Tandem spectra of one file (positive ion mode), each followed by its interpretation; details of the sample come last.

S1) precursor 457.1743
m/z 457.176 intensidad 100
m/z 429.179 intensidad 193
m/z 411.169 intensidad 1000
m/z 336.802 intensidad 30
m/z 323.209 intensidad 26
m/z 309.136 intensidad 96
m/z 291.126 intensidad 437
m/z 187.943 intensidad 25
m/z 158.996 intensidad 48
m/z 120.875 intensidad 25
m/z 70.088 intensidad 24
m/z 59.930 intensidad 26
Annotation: Neutral losses: CO to 429.179, CH2O2 to 411.169. Formula candidates: C19H29N4O7S+, score 0.09; C21H30ClN2O7+, score 0.09. Retention time: 4.9 min.

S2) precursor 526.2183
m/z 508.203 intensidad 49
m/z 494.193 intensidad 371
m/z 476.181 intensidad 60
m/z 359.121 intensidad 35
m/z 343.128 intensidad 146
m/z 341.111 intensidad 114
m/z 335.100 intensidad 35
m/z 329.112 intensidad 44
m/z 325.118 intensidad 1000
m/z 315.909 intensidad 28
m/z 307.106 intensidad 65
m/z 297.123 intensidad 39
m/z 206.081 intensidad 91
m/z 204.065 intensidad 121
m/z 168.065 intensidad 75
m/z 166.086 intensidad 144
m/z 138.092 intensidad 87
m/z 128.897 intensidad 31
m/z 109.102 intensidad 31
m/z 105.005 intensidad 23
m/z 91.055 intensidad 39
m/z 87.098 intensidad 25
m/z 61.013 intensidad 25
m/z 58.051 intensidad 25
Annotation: C27H32N3O8+; most likely C27H31N3O8 as [M+H]+. No structure assigned. Likely class: Tetrapyrroles and derivatives. Retention time: 4.8 min.
Peak formulas, by exact mass: 494.193 C26H28N3O7+ (loss of CH4O); 476.181 C26H26N3O6+ (loss of CH6O2); 343.128 C18H19N2O5+; 341.111 C15H19NO8+•; 329.112 C17H17N2O5+; 325.118 C18H17N2O4+; 206.081 C11H12NO3+; 204.065 C11H10NO3+; 168.065 C8H10NO3+; 166.086 C9H12NO2+; 138.092 C8H12NO+

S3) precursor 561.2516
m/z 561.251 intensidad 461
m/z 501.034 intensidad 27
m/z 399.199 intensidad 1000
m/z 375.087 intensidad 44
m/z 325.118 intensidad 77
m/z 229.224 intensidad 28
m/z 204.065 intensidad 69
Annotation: Best ion formula, uncertain: C24H42NaO13+. Retention time: 4.8 min.
Peak formulas, by exact mass: 561.251 C24H42NaO13+ (precursor); 399.199 C18H32NaO8+

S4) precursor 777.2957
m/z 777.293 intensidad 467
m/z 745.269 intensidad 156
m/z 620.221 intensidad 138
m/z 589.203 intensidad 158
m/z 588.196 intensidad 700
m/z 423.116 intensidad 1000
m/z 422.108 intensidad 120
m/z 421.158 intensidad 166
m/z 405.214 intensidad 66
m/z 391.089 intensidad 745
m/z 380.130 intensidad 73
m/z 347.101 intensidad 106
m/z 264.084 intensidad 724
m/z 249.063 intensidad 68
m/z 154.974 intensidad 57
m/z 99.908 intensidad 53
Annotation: Best ion formula, uncertain: C36H50NaO17+. A better scan would help confirm this. Retention time: 5.0 min.
Peak formulas, by exact mass: 777.293 C36H50NaO17+ (precursor); 745.269 C35H46NaO16+ (loss of CH4O)

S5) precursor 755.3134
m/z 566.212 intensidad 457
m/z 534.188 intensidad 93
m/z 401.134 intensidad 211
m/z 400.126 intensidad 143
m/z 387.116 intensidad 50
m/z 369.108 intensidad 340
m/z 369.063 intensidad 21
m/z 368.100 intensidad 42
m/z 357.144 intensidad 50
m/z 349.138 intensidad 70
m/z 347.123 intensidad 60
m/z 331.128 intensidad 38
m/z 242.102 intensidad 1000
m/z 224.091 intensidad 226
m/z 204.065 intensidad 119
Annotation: Best ion formula, uncertain: C36H51O17+. This ion alone may not settle the call. Retention time: 5.0 min.

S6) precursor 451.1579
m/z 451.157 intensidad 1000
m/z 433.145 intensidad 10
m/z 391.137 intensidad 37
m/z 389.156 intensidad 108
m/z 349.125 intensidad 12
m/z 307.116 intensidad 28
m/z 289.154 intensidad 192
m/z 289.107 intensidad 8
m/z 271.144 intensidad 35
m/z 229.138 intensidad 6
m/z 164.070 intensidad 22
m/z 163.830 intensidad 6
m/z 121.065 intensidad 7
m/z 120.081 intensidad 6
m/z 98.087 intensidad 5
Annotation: Composition C20H28NaO10+; not identified further. A better scan would help confirm this. Retention time: 4.9 min.

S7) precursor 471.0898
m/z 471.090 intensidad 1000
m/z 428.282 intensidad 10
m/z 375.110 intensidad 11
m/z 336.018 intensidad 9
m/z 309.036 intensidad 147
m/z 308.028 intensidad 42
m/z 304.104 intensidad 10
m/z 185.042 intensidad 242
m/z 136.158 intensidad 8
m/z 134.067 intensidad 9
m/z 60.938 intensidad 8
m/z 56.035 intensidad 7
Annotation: [M+Na]+ of C21H20O11; probably Kaempferol-3-O-glucoside, O=c1c(OC2OC(CO)C(O)C(O)C2O)c(-c2ccc(O)cc2)oc2cc(O)cc(O)c12 or a near isomer. Likely class: Flavonoids. Retention time: 4.7 min.
Peak formulas, by exact mass: 471.090 C21H20NaO11+ (precursor); 309.036 C15H10NaO6+; 185.042 C6H10NaO5+
Ranked candidates for C21H20O11 [M+Na]+: Kaempferol-3-O-glucoside, O=c1c(OC2OC(CO)C(O)C(O)C2O)c(-c2ccc(O)cc2)oc2cc(O)cc(O)c12, p=0.80; kaempferol 3-O-glucofuranoside, O=c1c(OC2OC(C(O)CO)C(O)C2O)c(-c2ccc(O)cc2)oc2cc(O)cc(O)c12, p=0.04; something else, p=0.16

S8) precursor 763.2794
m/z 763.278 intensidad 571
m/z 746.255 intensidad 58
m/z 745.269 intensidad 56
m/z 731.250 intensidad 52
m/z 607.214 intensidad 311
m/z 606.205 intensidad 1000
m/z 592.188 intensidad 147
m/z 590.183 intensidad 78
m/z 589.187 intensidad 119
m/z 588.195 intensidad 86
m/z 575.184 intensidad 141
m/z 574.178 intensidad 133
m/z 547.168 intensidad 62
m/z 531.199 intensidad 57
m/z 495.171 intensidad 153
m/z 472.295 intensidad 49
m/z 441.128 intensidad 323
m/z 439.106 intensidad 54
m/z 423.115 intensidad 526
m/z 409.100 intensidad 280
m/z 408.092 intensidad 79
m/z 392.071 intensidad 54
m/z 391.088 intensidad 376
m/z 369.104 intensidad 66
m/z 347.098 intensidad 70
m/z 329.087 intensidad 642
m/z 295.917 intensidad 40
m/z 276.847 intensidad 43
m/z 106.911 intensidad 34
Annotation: Best ion formula, uncertain: C36H44N4NaO13+. This ion alone may not settle the call. Retention time: 4.8 min.
Peak formulas, by exact mass: 763.278 C36H44N4NaO13+ (precursor); 746.255 C36H41N3NaO13+ (loss of NH3); 745.269 C36H42N4NaO12+ (loss of H2O); 606.205 C29H33N3NaO10+; 592.188 C25H33N2NaO13+•; 589.187 C25H32N3NaO12+•; 588.195 C29H31N3NaO9+; 575.184 C25H32N2NaO12+; 574.178 C28H29N3NaO9+; 439.106 C15H20N4NaO10+

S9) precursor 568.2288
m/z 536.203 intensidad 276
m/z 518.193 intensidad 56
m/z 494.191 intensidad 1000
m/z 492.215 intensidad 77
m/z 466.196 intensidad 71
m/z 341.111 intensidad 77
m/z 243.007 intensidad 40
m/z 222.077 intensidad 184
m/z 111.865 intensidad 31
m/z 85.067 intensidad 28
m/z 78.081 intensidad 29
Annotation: Neutral losses: CH4O to 536.203. Formula candidates: C29H34N3O9+, score 0.17. Retention time: 5.0 min.

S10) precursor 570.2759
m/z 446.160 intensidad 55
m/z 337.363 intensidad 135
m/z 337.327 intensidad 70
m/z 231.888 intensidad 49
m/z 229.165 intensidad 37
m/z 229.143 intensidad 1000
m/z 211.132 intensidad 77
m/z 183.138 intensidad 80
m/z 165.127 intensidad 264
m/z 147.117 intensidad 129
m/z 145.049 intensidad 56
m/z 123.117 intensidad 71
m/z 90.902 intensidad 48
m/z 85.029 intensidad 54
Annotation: Best ion formula, uncertain: C24H44NO14+. Retention time: 4.7 min.
Peak formulas, by exact mass: 229.143 C12H21O4+; 211.132 C12H19O3+; 183.138 C11H19O2+; 165.127 C11H17O+; 147.117 C11H15+; 145.049 C6H9O4+; 123.117 C9H15+; 85.029 C4H5O2+

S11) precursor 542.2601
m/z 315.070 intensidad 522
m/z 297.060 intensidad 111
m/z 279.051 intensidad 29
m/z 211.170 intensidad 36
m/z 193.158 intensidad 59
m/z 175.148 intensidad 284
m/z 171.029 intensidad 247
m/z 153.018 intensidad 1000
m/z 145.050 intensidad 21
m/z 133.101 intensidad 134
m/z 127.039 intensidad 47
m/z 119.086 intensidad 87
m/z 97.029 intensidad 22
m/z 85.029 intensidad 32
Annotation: Tentatively CC1=CC(=O)CC(C)(C)C1CCC(C)OC1OC(COC(=O)c2cc(O)c(O)c(O)c2)C(O)C(O)C1O or a related isomer (C26H36O11, [M+NH4]+). Retention time: 5.1 min.
Peak formulas, by exact mass: 315.070 C13H15O9+; 297.060 C13H13O8+; 175.148 C13H19+; 171.029 C7H7O5+; 153.018 C7H5O4+; 133.101 C10H13+; 127.039 C6H7O3+; 119.086 C9H11+
Ranked candidates for C26H36O11 [M+NH4]+: CC1=CC(=O)CC(C)(C)C1CCC(C)OC1OC(COC(=O)c2cc(O)c(O)c(O)c2)C(O)C(O)C1O, p=0.28; something else, p=0.72

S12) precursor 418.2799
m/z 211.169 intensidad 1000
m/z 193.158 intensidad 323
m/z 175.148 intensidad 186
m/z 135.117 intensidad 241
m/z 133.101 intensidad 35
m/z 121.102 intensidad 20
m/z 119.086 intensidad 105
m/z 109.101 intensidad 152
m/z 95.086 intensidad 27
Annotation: C21H40NO7+; most likely C21H36O7 as [M+NH4]+. No structure assigned. Retention time: 4.8 min.
Peak formulas, by exact mass: 211.169 C13H23O2+; 193.158 C13H21O+; 175.148 C13H19+; 135.117 C10H15+; 119.086 C9H11+; 109.101 C8H13+

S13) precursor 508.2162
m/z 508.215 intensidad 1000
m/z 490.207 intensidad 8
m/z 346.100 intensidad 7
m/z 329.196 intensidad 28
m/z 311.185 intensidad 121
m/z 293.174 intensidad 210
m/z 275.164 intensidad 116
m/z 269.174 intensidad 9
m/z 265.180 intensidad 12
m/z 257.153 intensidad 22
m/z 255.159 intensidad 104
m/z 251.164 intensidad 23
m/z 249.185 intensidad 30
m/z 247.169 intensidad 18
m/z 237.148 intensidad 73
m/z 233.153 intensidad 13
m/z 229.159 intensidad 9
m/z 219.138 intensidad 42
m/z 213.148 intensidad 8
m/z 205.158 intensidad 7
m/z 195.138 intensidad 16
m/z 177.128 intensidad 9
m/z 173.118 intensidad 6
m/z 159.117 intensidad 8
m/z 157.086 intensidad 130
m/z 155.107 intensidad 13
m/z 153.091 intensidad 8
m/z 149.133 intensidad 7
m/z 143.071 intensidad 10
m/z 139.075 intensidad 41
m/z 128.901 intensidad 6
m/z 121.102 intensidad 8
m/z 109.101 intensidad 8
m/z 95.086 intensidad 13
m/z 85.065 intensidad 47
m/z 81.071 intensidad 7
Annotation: C23H35NNaO10+; most likely C23H35NO10 as [M+Na]+. No structure assigned. This ion alone may not settle the call. Retention time: 5.0 min.
Peak formulas, by exact mass: 508.215 C23H35NNaO10+ (precursor); 329.196 C17H29O6+; 311.185 C17H27O5+; 293.174 C17H25O4+; 275.164 C17H23O3+; 269.174 C15H25O4+; 265.180 C16H25O3+; 257.153 C17H21O2+; 255.159 C14H23O4+; 251.164 C15H23O3+; 249.185 C16H25O2+; 247.169 C16H23O2+; 237.148 C14H21O3+; 233.153 C15H21O2+; 229.159 C16H21O+; 219.138 C14H19O2+; 195.138 C12H19O2+; 177.128 C12H17O+; 157.086 C8H13O3+; 155.107 C9H15O2+; 143.071 C7H11O3+; 139.075 C8H11O2+; 109.101 C8H13+; 95.086 C7H11+; 85.065 C5H9O+

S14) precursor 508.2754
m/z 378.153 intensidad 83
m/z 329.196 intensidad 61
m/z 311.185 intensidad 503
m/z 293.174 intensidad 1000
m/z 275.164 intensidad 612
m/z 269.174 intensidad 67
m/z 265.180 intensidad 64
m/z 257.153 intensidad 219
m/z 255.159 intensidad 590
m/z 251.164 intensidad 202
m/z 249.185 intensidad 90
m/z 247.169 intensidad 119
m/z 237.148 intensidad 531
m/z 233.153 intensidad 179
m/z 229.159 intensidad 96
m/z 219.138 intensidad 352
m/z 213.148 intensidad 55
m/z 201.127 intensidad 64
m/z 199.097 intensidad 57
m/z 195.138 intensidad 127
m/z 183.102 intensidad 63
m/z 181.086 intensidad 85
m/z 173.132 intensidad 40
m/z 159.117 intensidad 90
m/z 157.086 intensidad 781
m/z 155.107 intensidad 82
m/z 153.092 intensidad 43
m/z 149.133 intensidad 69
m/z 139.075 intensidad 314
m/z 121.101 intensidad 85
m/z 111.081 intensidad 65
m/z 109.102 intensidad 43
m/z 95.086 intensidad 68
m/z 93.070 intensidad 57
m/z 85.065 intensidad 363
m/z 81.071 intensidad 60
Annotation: C23H42NO11+; most likely C23H38O11 as [M+NH4]+. No structure assigned. Retention time: 5.0 min.
Peak formulas, by exact mass: 329.196 C17H29O6+; 311.185 C17H27O5+; 275.164 C17H23O3+; 269.174 C15H25O4+; 265.180 C16H25O3+; 257.153 C17H21O2+; 255.159 C14H23O4+; 251.164 C15H23O3+; 249.185 C16H25O2+; 247.169 C16H23O2+; 237.148 C14H21O3+; 233.153 C15H21O2+; 229.159 C16H21O+; 219.138 C14H19O2+; 213.148 C12H21O3+; 201.127 C14H17O+; 199.097 C10H15O4+; 195.138 C12H19O2+; 183.102 C10H15O3+; 181.086 C10H13O3+; 173.132 C13H17+; 159.117 C12H15+; 157.086 C8H13O3+; 155.107 C9H15O2+; 153.092 C9H13O2+; 149.133 C11H17+; 139.075 C8H11O2+; 121.101 C9H13+; 111.081 C7H11O+; 109.102 C8H13+; 95.086 C7H11+; 93.070 C7H9+; 85.065 C5H9O+; 81.071 C6H9+

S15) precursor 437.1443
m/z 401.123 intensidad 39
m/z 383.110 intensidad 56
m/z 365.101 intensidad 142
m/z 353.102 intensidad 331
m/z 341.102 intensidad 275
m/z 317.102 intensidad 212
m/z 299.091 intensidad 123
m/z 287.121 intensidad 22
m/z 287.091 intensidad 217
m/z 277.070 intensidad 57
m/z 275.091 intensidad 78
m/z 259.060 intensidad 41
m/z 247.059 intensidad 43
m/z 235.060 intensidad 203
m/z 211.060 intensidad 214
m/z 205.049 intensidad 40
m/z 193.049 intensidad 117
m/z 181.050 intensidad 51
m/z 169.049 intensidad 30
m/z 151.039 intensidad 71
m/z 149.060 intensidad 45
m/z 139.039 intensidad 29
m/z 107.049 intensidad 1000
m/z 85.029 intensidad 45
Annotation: [M+H]+ of C21H24O10; probably Nothofagin, O=C(CCc1ccc(O)cc1)c1c(O)cc(O)c(C2OC(CO)C(O)C(O)C2O)c1O or a near isomer. Likely class: Linear 1,3-diarylpropanoids. Retention time: 4.7 min.
Peak formulas, by exact mass: 365.101 C21H17O6+ (loss of H8O4); 353.102 C20H17O6+ (loss of CH8O4); 341.102 C19H17O6+ (loss of C2H8O4); 317.102 C17H17O6+; 299.091 C17H15O5+; 287.091 C16H15O5+; 275.091 C15H15O5+; 259.060 C14H11O5+; 247.059 C13H11O5+; 235.060 C12H11O5+; 211.060 C10H11O5+; 205.049 C11H9O4+; 193.049 C10H9O4+; 181.050 C9H9O4+; 151.039 C8H7O3+; 149.060 C9H9O2+; 107.049 C7H7O+; 85.029 C4H5O2+
Ranked candidates for C21H24O10 [M+H]+: Nothofagin, O=C(CCc1ccc(O)cc1)c1c(O)cc(O)c(C2OC(CO)C(O)C(O)C2O)c1O, p=0.47; Phloridzin, O=C(CCc1ccc(O)cc1)c1c(O)cc(O)cc1OC1OC(CO)C(O)C(O)C1O, p=0.03; something else, p=0.50

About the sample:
Species: Pelargonium
MS platform: Orbitrap Fusion
Setting: botanical garden, adult live plants
Material: flower
Project: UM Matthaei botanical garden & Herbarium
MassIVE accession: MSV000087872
